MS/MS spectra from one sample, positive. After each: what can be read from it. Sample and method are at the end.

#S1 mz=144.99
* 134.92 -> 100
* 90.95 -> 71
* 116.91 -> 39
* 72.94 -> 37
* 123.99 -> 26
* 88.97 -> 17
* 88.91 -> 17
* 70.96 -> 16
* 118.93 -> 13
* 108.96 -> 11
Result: Reads as inorganic or metal-containing ion. Confidence 0.80. RT = 0.5 min

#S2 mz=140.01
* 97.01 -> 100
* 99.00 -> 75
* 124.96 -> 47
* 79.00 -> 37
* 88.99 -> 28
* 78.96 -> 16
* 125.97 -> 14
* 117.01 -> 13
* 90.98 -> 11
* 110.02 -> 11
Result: Tentative composition C2H7NO4P+. A better scan would help confirm this. RT = 0.5 min

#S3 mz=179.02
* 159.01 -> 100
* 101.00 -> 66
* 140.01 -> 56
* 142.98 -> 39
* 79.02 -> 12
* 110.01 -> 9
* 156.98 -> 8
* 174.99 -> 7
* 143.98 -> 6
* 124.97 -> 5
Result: Ion formula C4H12NaO2S2+; adduct and structure open. This ion alone may not settle the call. RT = 0.6 min

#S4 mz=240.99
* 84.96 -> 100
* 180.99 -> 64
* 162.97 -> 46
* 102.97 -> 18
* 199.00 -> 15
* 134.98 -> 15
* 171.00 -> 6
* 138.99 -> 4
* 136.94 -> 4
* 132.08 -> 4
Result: Reads as inorganic or metal-containing ion. Confidence 0.80. RT = 0.6 min

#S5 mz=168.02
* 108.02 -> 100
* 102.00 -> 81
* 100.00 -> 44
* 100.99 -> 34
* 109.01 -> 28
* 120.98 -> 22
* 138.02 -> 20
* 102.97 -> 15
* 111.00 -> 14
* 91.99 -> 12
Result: Reads as magnesium adduct ion (MgC5H8N2OS+). Confidence 0.67. RT = 0.7 min

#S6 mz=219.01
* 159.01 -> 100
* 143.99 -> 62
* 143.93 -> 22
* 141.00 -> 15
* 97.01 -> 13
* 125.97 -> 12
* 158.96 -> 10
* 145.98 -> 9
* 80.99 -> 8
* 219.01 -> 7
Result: Reads as inorganic or metal-containing ion. A better scan would help confirm this. Confidence 0.77. RT = 0.7 min

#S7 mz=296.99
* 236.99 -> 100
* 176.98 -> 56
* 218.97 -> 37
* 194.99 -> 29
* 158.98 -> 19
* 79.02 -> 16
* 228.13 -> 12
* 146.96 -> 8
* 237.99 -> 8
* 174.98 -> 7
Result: Reads as inorganic or metal-containing ion. A better scan would help confirm this. Confidence 0.75. RT = 0.8 min

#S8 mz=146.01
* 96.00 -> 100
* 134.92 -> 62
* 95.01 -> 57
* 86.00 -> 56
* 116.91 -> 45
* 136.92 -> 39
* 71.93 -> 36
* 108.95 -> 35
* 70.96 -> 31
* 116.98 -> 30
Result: Reads as inorganic or metal-containing ion. A better scan would help confirm this. Confidence 0.76. RT = 0.8 min

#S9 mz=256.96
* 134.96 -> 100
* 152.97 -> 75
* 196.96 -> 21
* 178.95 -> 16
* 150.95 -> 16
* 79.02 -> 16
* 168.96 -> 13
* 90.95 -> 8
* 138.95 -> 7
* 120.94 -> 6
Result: Reads as inorganic or metal-containing ion. Confidence 0.80. RT = 1.1 min

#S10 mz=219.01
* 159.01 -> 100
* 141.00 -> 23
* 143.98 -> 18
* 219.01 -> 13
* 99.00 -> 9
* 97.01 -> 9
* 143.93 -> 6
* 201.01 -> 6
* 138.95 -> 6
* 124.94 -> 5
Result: Reads as inorganic or metal-containing ion. A better scan would help confirm this. Confidence 0.69. RT = 1.2 min

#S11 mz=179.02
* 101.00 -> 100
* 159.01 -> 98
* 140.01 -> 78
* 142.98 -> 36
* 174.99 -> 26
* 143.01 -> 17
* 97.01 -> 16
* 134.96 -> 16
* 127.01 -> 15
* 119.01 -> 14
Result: Tentative composition C4H12NaO2S2+. A better scan would help confirm this. RT = 1.4 min

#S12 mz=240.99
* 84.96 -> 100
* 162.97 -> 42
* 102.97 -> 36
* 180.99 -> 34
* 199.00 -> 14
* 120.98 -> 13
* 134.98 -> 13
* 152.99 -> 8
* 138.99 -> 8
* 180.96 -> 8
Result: Reads as inorganic or metal-containing ion. Confidence 0.80. RT = 1.4 min

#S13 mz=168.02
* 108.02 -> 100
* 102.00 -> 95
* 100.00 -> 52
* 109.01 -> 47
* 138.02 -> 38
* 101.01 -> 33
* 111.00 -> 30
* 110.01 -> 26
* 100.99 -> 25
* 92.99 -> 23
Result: Reads as magnesium adduct ion (MgC5H8N2OS+). Confidence 0.67. RT = 1.5 min

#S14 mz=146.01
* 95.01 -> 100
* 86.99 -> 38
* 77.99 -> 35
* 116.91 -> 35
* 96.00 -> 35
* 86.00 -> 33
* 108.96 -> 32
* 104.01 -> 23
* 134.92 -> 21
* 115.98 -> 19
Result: Reads as inorganic or metal-containing ion. A better scan would help confirm this. Confidence 0.75. RT = 1.5 min

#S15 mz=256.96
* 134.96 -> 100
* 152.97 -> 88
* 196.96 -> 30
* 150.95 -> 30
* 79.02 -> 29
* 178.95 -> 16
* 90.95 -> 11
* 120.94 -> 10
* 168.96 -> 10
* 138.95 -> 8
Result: Reads as inorganic or metal-containing ion. Confidence 0.80. RT = 1.6 min

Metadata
Acquired on: Maxis II HD Bruker q-TOF
Run type: standard
Study: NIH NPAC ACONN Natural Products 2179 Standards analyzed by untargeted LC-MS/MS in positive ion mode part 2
